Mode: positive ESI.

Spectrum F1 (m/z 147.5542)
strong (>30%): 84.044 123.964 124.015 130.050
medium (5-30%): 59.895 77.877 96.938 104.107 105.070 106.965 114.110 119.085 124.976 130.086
No confident match or formula.

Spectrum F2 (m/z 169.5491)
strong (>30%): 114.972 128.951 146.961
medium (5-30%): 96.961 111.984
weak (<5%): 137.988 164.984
Reads as inorganic or metal-containing ion. Confidence 0.65.

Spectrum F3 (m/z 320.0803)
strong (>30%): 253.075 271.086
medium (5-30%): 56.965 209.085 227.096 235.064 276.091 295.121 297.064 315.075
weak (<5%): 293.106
Reads as metal adduct ion. Confidence 0.54.
